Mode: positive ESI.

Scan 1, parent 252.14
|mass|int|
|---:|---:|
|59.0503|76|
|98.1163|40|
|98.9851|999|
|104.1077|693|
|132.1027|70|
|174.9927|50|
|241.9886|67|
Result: Fragments with one fitting formula: 132.1027 C6H14NO2+, 104.1077 C5H14NO+. Possible markers: 104.1077 (choline). Eluted at 19.1 min.

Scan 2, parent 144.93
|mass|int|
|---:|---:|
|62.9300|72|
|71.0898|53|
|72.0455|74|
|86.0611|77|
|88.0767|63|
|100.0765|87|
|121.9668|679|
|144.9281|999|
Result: Reads as inorganic or metal-containing ion. A better scan would help confirm this. Eluted at 19.1 min.

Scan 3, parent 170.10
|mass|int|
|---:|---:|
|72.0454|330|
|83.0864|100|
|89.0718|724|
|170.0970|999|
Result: Fragments with one fitting formula: 83.0864 C6H11+. Eluted at 19.2 min.

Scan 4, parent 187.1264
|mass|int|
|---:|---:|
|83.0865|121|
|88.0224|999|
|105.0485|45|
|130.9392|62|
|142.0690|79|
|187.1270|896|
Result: Fragments with one fitting formula: 83.0865 C6H11+. Eluted at 19.2 min.

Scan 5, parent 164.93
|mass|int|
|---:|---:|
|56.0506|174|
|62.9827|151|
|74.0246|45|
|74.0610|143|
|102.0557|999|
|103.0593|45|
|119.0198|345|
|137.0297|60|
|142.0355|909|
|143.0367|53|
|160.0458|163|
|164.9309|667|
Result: Not annotated. Eluted at 19.2 min.

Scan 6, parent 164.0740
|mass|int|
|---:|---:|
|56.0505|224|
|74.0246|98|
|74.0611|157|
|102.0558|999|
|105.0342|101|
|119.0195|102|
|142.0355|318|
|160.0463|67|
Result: Fragments with one fitting formula: 102.0558 C4H8NO2+, 74.0611 C3H8NO+, 74.0246 C2H4NO2+, 56.0505 C3H6N+. Eluted at 19.2 min.

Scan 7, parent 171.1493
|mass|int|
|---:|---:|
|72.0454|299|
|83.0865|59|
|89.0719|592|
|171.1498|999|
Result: Fragments with one fitting formula: 89.0719 C3H9N2O+, 83.0865 C6H11+, 72.0454 C3H6NO+. Eluted at 19.2 min.

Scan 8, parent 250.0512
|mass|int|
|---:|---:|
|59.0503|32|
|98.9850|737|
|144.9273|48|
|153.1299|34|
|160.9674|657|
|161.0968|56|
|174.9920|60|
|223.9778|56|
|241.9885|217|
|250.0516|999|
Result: Reads as inorganic or metal-containing ion. Eluted at 19.3 min.

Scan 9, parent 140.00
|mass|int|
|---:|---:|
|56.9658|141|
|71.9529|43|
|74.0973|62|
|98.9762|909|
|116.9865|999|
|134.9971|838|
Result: Reads as inorganic or metal-containing ion. Eluted at 19.3 min.

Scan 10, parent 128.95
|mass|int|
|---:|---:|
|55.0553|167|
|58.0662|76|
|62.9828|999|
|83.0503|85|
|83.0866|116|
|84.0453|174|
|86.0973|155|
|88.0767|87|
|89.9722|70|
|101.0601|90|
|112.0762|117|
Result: No confident match or formula. Eluted at 19.4 min.

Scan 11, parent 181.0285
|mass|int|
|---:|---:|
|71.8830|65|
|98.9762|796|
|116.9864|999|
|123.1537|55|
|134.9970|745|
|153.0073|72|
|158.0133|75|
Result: Probably not a sample metabolite as such: calcium adduct ion, CaC6H9N2O2+. Eluted at 19.4 min.

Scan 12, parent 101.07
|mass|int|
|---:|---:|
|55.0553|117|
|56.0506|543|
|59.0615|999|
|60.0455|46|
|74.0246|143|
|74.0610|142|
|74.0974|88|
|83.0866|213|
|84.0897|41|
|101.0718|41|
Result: Fragments with one fitting formula: 74.0610 C3H8NO+. Eluted at 19.4 min.

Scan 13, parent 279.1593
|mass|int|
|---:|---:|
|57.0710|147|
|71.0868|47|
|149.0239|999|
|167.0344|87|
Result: Not annotated. Eluted at 19.4 min.

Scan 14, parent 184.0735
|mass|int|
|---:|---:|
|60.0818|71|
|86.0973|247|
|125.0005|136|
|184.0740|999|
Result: Fragments with one fitting formula: 86.0973 C5H12N+, 60.0818 C3H10N+. Eluted at 19.5 min.

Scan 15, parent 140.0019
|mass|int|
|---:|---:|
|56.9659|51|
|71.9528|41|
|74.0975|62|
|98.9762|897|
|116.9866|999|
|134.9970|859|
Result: Reads as inorganic or metal-containing ion. Eluted at 19.5 min.

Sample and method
Sample origin: Geodermatophilaceae_bacterium
Instrument: Q Exactive
Preparation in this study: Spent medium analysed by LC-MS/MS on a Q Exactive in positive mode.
Sample: treatment: bacterial isolate incubation in plant exudates; method: Q Exactive, positive mode, LC-MS/MS; strain: URHA0031; material: spent medium
Data set: Avena isolates exudates uptake
